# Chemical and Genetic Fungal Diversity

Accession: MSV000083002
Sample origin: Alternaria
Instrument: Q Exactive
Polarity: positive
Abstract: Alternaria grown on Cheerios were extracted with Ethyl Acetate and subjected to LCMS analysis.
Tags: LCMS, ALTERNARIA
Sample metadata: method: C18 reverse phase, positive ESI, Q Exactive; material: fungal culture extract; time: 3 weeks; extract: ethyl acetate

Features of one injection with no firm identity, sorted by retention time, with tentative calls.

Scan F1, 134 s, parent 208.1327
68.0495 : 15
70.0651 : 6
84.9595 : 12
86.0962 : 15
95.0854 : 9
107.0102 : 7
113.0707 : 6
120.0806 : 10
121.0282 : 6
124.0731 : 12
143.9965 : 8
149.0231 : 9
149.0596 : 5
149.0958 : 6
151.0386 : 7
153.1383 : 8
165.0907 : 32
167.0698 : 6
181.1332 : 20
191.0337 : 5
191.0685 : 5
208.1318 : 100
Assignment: Losses from the precursor: C3H9N to 149.0596. Peaks explained: 165.0907 C10H13O2+, 120.0806 C8H10N+, 86.0962 C5H12N+, 68.0495 C4H6N+. Ion formula probably C12H18NO2+.

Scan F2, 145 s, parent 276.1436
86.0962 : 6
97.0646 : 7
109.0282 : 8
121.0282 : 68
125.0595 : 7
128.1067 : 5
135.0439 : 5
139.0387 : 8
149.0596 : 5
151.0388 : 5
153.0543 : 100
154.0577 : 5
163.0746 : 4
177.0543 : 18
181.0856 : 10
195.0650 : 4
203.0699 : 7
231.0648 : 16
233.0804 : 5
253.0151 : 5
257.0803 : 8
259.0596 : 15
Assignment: Reads as calcium adduct ion (CaC7H25N4O3Na+).

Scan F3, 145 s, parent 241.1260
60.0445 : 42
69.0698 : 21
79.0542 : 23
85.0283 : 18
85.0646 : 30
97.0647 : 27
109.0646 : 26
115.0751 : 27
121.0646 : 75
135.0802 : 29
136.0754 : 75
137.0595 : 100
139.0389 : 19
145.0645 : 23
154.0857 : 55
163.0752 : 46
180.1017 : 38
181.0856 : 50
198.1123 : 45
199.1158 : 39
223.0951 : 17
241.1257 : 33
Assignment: Losses from the precursor: C2H2O to 199.1158. Ion formula probably C12H18NO4+. What was isolated is the M+1 isotope of that ion.

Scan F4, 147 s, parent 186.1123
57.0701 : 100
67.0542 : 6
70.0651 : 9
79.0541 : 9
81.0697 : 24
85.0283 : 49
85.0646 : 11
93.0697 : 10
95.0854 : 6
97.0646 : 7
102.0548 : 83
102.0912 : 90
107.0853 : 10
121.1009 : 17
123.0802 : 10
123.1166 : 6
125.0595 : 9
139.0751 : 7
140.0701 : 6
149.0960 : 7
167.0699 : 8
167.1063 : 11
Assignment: Losses from the precursor: C5H7NO3 to 57.0701. Ion C9H16NO3+, likely [M+H]+ of C9H15NO3; structure open.
Ranked candidates for C9H15NO3 [M+H]+: CC(=O)CC(=O)NC(=O)CC(C)C (in silico) 0.07; 2-methyl-N-(3-oxobutanoyl)butanamide, CCC(C)C(=O)NC(=O)CC(C)=O 0.06; N-(3-oxobutanoyl)pentanamide, CCCCC(=O)NC(=O)CC(C)=O 0.04; none of these 0.83

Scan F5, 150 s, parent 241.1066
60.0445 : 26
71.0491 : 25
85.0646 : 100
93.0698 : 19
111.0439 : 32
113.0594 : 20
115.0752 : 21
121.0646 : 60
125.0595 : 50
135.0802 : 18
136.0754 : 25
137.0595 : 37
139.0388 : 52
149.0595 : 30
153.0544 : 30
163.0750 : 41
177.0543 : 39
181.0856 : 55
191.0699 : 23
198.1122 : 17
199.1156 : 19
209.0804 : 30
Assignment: Losses from the precursor: CH4O to 209.0804, C2H4O2 to 181.0856. Main product ions: 181.0856 C10H13O3+, 121.0646 C8H9O+, 85.0646 C5H9O+. Ion C12H17O5+, likely [M+H]+ of C12H16O5; structure open.

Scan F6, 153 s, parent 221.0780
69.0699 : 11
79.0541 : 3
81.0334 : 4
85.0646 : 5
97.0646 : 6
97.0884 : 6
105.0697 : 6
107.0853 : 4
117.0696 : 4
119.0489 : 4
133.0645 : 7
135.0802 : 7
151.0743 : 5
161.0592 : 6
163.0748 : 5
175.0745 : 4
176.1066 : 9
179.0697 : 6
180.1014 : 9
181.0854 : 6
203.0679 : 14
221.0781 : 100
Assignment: Losses from the precursor: H2O to 203.0679. Ion formula probably C10H14NaO4+.

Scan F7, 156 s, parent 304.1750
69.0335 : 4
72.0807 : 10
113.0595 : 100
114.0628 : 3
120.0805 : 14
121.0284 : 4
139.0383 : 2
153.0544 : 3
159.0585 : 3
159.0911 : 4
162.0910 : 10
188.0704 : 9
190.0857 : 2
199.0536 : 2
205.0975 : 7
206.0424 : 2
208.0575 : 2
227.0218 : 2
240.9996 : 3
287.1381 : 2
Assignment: Tentatively C=C(C)C(=O)OCCOCCOCCOC(=O)C(=C)C (C14H22O6, [M+NH4]+).
Ranked candidates for C14H22O6 [M+NH4]+: C=C(C)C(=O)OCCOCCOCCOC(=O)C(=C)C 0.69; none of these 0.31

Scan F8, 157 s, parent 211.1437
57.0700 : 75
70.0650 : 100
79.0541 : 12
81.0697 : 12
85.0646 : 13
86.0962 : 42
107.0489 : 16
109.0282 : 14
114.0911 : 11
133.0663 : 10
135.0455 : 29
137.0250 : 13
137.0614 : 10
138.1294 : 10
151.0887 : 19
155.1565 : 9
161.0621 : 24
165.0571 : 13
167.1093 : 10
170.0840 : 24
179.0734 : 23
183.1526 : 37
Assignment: Fragments with one fitting formula: 109.0282 C6H5O2+, 107.0489 C7H7O+, 86.0962 C5H12N+, 70.0650 C4H8N+, 57.0700 C4H9+. Candidate ion formulas, none certain: C11H19N2O2+ (score 0.12, explains 50%). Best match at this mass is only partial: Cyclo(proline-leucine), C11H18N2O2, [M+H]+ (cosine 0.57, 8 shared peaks).

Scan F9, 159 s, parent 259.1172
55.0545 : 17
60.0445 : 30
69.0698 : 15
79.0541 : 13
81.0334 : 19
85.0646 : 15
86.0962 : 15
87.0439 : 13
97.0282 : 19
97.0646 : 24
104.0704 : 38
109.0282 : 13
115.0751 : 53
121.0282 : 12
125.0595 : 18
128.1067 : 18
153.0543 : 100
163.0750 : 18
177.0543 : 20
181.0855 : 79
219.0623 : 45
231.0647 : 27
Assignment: Losses from the precursor: C6H10O5 to 97.0646, C6H12O6 to 79.0541. Fragments with one fitting formula: 153.0543 C8H9O3+, 115.0751 C6H11O2+, 104.0704 C4H10NO2+, 97.0646 C6H9O+, 60.0445 C2H6NO+. No confident formula. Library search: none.

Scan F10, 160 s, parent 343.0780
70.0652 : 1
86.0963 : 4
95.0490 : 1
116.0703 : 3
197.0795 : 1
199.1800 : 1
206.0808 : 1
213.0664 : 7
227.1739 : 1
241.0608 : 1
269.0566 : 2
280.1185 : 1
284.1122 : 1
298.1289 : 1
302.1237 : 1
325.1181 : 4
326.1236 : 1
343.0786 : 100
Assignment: Fragments with one fitting formula: 116.0703 C5H10NO2+, 95.0490 C6H7O+, 86.0963 C5H12N+, 70.0652 C4H8N+. No confident formula. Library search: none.

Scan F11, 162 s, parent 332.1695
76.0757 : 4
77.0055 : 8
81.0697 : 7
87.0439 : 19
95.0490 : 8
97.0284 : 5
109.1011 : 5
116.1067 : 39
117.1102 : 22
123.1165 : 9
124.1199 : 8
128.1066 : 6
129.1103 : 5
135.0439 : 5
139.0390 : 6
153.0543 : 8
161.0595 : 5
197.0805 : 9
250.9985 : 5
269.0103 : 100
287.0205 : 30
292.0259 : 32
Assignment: Fragments with one fitting formula: 153.0543 C8H9O3+, 123.1165 C9H15+, 116.1067 C6H14NO+, 95.0490 C6H7O+, 87.0439 C4H7O2+. No confident formula. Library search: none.

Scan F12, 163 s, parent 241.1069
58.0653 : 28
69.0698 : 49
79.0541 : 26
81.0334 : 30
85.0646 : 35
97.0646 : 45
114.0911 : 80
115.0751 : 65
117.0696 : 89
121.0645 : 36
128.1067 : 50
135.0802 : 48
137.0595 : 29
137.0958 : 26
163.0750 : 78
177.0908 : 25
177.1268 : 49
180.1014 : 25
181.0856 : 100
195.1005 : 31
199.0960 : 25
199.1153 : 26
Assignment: Losses from the precursor: CH2O2 to 195.1005, C2H4O2 to 181.0856, CH2O2 + H2O to 177.0908, C6H10O5 to 79.0541. Peaks explained: 181.0856 C10H13O3+, 163.0750 C10H11O2+, 117.0696 C9H9+, 115.0751 C6H11O2+. Ion C12H17O5+, likely [M+H]+ of C12H16O5; structure open.

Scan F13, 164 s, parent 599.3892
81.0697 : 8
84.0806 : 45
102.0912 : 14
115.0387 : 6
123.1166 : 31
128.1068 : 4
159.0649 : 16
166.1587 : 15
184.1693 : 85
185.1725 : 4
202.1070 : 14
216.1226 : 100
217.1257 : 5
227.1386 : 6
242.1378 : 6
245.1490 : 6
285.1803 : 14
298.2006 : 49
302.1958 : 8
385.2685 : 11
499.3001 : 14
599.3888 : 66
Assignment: Ion formula probably C31H55N2O9+.

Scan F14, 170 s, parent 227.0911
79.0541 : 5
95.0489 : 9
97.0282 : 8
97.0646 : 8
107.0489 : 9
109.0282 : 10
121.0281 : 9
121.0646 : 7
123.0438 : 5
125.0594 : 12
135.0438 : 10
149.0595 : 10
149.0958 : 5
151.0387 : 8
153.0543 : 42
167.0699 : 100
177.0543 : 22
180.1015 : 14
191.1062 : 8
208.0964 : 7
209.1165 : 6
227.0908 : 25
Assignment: Losses from the precursor: C2H4O2 to 167.0699. Ion C11H15O5+, likely [M+H]+ of C11H14O5; structure open.
Ranked candidates for C11H14O5 [M+H]+: Sarracenin, COC(=O)C1=COC2OC3CC1C2C(C)O3 0.17; COC(=O)C1=COC(C)C2COC(=O)CC12 0.06; COC(=O)C1=COC2OC3OC(C)CC2C13 0.04; none of these 0.73

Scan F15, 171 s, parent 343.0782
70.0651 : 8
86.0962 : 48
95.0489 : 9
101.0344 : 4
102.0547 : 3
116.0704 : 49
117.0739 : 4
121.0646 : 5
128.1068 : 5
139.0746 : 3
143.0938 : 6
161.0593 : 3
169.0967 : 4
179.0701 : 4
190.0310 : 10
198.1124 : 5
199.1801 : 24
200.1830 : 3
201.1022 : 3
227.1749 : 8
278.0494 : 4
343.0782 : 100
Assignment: Fragments with one fitting formula: 128.1068 C7H14NO+, 116.0704 C5H10NO2+, 95.0489 C6H7O+, 86.0962 C5H12N+, 70.0651 C4H8N+. No confident formula. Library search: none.

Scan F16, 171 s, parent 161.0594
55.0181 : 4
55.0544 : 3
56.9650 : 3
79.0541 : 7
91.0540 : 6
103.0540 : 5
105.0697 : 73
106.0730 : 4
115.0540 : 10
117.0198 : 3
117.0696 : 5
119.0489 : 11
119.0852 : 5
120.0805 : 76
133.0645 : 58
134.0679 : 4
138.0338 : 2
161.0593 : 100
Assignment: Losses from the precursor: CO to 133.0645, C2H2O to 119.0489, CH2O2 to 115.0540. Fragments with one fitting formula: 117.0696 C9H9+, 115.0540 C9H7+, 105.0697 C8H9+, 91.0540 C7H7+, 79.0541 C6H7+. No confident formula. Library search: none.

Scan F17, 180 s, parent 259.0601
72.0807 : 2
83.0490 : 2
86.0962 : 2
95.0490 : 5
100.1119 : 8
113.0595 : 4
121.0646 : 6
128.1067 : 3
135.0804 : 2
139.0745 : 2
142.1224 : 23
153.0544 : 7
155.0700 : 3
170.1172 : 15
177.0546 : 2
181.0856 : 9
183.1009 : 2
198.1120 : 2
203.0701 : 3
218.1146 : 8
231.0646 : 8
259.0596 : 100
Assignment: Losses from the precursor: CO to 231.0646. Fragments with one fitting formula: 153.0544 C8H9O3+, 121.0646 C8H9O+, 95.0490 C6H7O+, 72.0807 C4H10N+. No confident formula. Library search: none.

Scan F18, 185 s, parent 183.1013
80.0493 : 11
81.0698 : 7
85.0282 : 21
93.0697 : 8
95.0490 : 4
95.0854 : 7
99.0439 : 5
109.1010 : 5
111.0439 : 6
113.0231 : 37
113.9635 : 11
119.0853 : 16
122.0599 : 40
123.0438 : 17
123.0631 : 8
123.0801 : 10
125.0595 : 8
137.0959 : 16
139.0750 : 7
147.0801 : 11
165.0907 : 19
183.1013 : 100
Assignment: Losses from the precursor: H2O to 165.0907, 2 H2O to 147.0801, CH2O2 to 137.0959, CH2O2 + H2O to 119.0853. Peaks explained: 113.0231 C5H5O3+, 85.0282 C4H5O2+. Ion C10H15O3+, likely [M+H]+ of C10H14O3; structure open.

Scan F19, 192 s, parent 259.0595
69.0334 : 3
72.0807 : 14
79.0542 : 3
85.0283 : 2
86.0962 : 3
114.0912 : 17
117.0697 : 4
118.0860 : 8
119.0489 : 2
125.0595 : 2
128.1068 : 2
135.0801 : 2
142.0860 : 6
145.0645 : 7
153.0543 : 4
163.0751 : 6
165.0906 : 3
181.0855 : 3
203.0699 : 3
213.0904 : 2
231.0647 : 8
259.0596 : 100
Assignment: Losses from the precursor: CO to 231.0647. Fragments with one fitting formula: 142.0860 C7H12NO2+, 118.0860 C5H12NO2+, 117.0697 C9H9+, 114.0912 C6H12NO+, 72.0807 C4H10N+. No confident formula. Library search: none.

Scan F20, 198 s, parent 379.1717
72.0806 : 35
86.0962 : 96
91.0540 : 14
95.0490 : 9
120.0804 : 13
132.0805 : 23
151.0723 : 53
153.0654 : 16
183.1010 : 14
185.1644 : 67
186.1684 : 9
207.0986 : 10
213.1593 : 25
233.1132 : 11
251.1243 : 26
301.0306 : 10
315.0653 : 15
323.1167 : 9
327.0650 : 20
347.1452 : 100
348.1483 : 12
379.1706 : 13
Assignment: Losses from the precursor: CH4O to 347.1452, C6H10O4 to 233.1132. Fragments with one fitting formula: 153.0654 C7H9N2O2+, 132.0805 C9H10N+, 91.0540 C7H7+, 86.0962 C5H12N+, 72.0806 C4H10N+. Candidate ion formulas, none certain: C16H23N6O5+ (score 0.30, explains 79%). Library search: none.

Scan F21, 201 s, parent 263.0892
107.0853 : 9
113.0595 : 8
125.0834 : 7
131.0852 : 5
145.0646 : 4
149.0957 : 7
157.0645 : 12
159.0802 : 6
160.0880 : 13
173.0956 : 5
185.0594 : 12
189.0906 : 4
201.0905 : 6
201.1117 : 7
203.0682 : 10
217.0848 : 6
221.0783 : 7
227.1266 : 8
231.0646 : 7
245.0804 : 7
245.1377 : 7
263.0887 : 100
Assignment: Losses from the precursor: C2H2O to 221.0783, CH2O2 to 217.0848, C2H4O2 to 203.0682. Ion C12H16NaO5+, likely [M+Na]+ of C12H16O5; structure open. A better scan would help confirm this.

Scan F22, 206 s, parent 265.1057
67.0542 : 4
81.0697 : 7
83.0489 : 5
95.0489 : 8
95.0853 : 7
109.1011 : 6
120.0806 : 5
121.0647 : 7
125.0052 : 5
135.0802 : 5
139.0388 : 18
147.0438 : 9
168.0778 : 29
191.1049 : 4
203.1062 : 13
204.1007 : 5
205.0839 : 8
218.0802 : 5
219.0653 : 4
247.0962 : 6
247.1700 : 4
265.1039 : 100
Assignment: Losses from the precursor: H2O to 247.0962, C2H4O2 to 205.0839, C2H2O3 to 191.1049. Fragments with one fitting formula: 139.0388 C7H7O3+, 121.0647 C8H9O+, 95.0853 C7H11+, 95.0489 C6H7O+, 81.0697 C6H9+. No confident formula. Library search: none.
